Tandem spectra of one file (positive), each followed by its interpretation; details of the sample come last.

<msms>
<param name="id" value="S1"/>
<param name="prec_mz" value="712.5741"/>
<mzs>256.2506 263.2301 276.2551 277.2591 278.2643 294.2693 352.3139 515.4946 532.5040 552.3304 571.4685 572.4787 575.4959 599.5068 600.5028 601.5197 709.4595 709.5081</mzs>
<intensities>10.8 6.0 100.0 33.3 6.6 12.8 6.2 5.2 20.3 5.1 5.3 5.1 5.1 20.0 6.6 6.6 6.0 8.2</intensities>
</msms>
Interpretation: Tentative composition C41H78NO8+. This ion alone may not settle the call. Retention 436 s.

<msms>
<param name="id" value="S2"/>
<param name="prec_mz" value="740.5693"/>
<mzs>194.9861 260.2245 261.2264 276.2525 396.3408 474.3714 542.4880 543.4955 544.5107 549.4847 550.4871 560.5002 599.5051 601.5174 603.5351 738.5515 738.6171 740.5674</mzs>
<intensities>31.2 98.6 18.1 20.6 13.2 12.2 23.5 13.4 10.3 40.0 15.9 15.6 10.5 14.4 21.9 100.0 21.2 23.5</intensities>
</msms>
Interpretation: Tentative composition C42H78NO9+. Retention 424 s.

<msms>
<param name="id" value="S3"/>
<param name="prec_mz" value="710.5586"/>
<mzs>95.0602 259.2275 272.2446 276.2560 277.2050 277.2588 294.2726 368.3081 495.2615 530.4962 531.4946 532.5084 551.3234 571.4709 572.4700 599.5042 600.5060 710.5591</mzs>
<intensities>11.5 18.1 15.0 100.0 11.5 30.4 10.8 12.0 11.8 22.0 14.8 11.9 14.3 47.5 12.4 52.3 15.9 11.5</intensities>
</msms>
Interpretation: Tentative composition C41H76NO8+. This scan alone may not settle the call. Retention 429 s.

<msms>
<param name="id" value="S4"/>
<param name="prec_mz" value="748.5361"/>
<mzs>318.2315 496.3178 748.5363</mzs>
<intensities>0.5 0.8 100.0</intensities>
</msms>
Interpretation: Tentative composition C41H75NNaO9+. This ion alone may not settle the call. Retention 416 s.

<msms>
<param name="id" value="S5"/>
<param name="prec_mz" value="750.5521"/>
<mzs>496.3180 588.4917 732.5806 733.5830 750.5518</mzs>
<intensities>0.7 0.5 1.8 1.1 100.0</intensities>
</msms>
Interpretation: Composition C41H77NNaO9+; not identified further. This scan alone may not settle the call. Retention 426 s.

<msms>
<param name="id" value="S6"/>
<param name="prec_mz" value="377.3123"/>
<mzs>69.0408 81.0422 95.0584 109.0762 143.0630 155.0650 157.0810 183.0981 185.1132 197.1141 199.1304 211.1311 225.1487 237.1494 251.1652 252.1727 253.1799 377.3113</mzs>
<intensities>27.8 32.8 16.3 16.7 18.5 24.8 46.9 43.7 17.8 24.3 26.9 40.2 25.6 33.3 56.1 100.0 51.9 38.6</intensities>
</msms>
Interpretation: By mass alone: 109.0762 C6H9N2+. Retention 435 s.

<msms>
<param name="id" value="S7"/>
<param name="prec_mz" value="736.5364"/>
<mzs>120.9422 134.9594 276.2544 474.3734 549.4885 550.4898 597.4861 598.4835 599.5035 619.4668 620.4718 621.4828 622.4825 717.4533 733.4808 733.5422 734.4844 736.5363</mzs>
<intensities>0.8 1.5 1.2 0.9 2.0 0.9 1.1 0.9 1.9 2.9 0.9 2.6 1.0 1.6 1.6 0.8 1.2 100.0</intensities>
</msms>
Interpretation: Tentative composition C40H75NNaO9+. This ion alone may not settle the call. Retention 419 s.

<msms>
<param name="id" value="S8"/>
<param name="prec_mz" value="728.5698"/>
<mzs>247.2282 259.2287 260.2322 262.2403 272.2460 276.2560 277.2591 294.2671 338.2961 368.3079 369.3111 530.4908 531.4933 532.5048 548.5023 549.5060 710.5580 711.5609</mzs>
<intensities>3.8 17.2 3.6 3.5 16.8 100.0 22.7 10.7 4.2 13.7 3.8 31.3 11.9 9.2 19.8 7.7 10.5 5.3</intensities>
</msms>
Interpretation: Tentative composition C41H78NO9+. This scan alone may not settle the call. Retention 424 s.

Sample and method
Species named by the depositors: Several mushrooms species
Mass spectrometer: impact HD
Setting: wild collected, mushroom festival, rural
Material: mushroom fruiting body tissue
Extract: methanol
Data set: Mount Pisgah Mushrooms 2019 Samples
